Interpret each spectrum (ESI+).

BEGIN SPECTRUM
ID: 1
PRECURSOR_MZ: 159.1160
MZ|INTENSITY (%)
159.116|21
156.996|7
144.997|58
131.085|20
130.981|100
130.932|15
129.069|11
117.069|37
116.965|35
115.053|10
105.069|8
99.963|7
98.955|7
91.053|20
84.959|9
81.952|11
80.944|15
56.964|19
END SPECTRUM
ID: The ion is C12H15+. Possibly formed in the source. Some main peaks are unassigned, so the spectrum may be mixed. Retention 0.2 min.

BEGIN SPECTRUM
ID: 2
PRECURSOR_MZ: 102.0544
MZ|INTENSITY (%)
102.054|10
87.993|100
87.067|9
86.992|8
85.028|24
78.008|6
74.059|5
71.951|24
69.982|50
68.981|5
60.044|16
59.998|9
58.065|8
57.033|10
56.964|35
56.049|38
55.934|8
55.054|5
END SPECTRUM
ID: The ion is C4H8NO2+. Some main peaks are unassigned, so the spectrum may be mixed. Retention 0.8 min.

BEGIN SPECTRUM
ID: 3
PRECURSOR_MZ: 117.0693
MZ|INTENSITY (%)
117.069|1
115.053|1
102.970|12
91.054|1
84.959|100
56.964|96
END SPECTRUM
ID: Ion formula probably C9H9+. The call may need more than this one scan. Some main peaks are unassigned, so the spectrum may be mixed. Retention 0.8 min.

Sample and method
Sample origin: Homo sapiens
Instrument: Orbitrap Fusion Lumos
Extract: cold ethanol protein precipitation
Group: suite 3 material B
Method: C18 HSS T3, positive mode
Material: plasma (NIST RM 8231 suite)
Project: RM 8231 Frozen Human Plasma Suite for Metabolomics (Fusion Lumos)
